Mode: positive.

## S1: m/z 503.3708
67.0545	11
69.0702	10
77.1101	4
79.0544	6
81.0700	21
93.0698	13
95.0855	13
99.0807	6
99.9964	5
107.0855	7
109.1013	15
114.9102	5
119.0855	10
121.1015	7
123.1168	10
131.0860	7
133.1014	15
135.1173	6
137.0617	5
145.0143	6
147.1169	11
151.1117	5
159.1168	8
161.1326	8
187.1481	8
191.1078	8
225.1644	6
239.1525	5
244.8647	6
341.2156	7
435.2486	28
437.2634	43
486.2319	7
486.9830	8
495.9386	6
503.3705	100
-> Low-mass fragments fit 147.1169 C11H15+, 133.1014 C10H13+, 119.0855 C9H11+, 109.1013 C8H13+, 95.0855 C7H11+, 93.0698 C7H9+, 81.0700 C6H9+, 67.0545 C5H7+. Retention time: 279 s.

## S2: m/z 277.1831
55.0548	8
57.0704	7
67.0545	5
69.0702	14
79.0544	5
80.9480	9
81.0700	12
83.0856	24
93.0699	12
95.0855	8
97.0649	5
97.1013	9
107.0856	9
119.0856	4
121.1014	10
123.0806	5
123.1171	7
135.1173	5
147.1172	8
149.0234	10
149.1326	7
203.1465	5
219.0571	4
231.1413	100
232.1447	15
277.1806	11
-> Likely formula C14H28O3S ([M+H]+, ion C14H29O3S+). Retention time: 267 s.

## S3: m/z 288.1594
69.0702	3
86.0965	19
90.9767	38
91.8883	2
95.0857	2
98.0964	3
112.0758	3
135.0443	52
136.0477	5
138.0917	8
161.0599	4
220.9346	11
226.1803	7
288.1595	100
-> Likely Piperanine, O=C(C=CCCc1ccc2c(c1)OCO2)N1CCCCC1 (C17H21NO3, [M+H]+). Retention time: 273 s.
Ranked candidates for C17H21NO3 [M+H]+: Piperanine, O=C(C=CCCc1ccc2c(c1)OCO2)N1CCCCC1: 85%; other: 15%

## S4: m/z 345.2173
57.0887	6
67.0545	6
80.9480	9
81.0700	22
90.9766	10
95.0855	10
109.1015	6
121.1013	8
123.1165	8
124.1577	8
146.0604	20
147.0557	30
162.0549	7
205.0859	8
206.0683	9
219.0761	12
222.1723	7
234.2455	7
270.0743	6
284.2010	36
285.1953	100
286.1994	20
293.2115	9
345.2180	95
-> Likely formula C20H28N2O3 ([M+H]+, ion C20H29N2O3+). This scan alone may not settle the call. Retention time: 264 s.

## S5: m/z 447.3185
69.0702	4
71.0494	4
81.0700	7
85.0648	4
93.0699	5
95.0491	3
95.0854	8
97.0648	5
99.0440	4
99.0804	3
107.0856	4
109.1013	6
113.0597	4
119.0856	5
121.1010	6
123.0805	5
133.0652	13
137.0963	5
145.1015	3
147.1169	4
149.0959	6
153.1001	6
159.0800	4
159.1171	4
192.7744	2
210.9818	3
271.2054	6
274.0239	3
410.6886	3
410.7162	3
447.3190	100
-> Ion formula probably C24H44N2NaO4+. Another ion of the same compound would help confirm this. Retention time: 268 s.

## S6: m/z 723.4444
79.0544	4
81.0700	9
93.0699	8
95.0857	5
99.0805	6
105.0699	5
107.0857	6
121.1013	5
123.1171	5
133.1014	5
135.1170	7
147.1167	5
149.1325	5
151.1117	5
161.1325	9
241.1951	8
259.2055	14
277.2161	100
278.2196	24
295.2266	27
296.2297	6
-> Low-mass fragments fit 161.1325 C12H17+, 135.1170 C10H15+, 107.0857 C8H11+, 105.0699 C8H9+, 99.0805 C6H11O+, 95.0857 C7H11+, 93.0699 C7H9+, 81.0700 C6H9+. Retention time: 268 s.

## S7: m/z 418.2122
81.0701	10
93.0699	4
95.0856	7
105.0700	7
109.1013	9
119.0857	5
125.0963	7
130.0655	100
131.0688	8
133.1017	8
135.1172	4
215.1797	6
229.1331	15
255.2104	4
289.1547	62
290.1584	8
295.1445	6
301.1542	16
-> Likely formula C25H27N3O3 ([M+H]+, ion C25H28N3O3+). Retention time: 272 s.

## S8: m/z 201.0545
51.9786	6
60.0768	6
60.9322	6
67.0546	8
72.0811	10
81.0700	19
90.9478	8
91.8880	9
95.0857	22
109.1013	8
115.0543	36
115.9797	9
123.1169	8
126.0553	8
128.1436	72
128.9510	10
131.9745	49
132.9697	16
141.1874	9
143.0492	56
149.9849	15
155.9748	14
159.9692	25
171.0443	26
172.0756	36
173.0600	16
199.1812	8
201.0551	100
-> Ion formula C12H9O3+; adduct and structure open. Retention time: 278 s.

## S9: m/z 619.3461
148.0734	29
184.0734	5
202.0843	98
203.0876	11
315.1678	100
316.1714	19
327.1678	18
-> Likely Stercobilinogen, CCC1C(=O)NC(Cc2[nH]c(Cc3[nH]c(CC4NC(=O)C(C)C4CC)c(C)c3CCC(=O)O)c(CCC(=O)O)c2C)C1C (C33H48N4O6, [M+Na]+). Retention time: 269 s.
Ranked candidates for C33H48N4O6 [M+Na]+: Stercobilinogen, CCC1C(=O)NC(Cc2[nH]c(Cc3[nH]c(CC4NC(=O)C(C)C4CC)c(C)c3CCC(=O)O)c(CCC(=O)O)c2C)C1C: 77%; other: 23%

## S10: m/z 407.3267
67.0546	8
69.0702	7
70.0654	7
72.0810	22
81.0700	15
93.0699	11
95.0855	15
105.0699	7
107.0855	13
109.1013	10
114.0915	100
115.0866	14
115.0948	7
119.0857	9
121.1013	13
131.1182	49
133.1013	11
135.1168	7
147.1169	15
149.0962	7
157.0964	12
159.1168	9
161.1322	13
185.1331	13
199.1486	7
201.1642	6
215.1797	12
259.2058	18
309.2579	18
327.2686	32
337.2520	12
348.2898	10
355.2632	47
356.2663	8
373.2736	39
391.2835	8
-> Ion formula C24H43N2O3+; adduct and structure open. This scan alone may not settle the call. Retention time: 269 s.

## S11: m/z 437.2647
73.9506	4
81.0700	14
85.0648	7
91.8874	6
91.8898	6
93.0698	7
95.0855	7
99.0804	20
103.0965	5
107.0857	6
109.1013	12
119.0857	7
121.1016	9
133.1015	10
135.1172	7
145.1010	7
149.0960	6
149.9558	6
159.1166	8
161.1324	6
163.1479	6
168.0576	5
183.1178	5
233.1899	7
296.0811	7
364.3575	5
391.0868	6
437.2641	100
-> Formula candidates: C23H37N2O6+ (score 0.45, explains 78%). Low-mass fragments fit 159.1166 C12H15+, 133.1015 C10H13+, 121.1016 C9H13+, 119.0857 C9H11+, 109.1013 C8H13+, 99.0804 C6H11O+, 93.0698 C7H9+, 81.0700 C6H9+. Retention time: 275 s.

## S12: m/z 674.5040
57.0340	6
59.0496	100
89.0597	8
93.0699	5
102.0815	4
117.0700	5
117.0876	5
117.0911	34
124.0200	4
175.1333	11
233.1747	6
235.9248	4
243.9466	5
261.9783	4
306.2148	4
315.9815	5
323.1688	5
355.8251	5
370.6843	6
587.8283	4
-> Likely PPG (11), CC(O)COC(C)COC(C)COC(C)COC(C)COC(C)COC(C)COC(C)COC(C)COC(C)COC(C)CO (C33H68O12, [M+NH4]+). Retention time: 285 s.
Ranked candidates for C33H68O12 [M+NH4]+: PPG (11), CC(O)COC(C)COC(C)COC(C)COC(C)COC(C)COC(C)COC(C)COC(C)COC(C)COC(C)CO: 77%; other: 23%

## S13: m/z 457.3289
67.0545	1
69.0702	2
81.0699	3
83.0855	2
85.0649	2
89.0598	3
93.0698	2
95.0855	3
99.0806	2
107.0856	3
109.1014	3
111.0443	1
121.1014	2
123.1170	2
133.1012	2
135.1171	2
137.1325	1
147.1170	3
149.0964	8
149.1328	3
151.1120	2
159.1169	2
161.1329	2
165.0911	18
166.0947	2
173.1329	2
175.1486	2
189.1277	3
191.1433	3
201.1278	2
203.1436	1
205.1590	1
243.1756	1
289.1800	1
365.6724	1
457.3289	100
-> Ion formula probably C27H46NaO4+. This scan alone may not settle the call. Retention time: 284 s.
Ranked candidates for C27H46O4 [M+Na]+: Cc1c(C)c2c(c(C)c1O)CCC(C)(CCCC(C)CCCC(C)(O)CCC(C)O)O2 (in silico): 9%; Cc1cc(O)cc2c1OC(C)(CCCC(C)CCCC(C)CCCC(CO)CO)CC2: 4%; other: 87%

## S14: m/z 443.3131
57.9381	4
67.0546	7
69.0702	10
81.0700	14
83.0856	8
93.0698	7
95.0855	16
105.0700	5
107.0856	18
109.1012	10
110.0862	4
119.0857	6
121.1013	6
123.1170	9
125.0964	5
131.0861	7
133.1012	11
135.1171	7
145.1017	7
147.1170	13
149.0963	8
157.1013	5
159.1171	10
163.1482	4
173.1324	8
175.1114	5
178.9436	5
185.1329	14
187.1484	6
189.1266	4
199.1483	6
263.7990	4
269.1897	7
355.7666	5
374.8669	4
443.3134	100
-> Ion formula probably C26H44NaO4+. Retention time: 269 s.
Ranked candidates for C26H44O4 [M+Na]+: Obeticholic acid, CCC1C(O)C2C3CCC(C(C)CCC(=O)O)C3(C)CCC2C2(C)CCC(O)CC12: 24%; other: 76%

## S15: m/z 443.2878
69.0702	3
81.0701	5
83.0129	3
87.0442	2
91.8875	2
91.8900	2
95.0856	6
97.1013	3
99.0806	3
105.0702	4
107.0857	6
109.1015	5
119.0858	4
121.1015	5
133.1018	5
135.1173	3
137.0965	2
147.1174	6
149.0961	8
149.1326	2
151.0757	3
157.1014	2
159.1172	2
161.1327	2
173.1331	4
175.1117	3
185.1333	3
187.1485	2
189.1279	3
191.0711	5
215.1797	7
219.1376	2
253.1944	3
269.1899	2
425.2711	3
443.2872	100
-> Ion formula probably C24H40N2NaO4+. Another ion of the same compound would help confirm this. Retention time: 272 s.
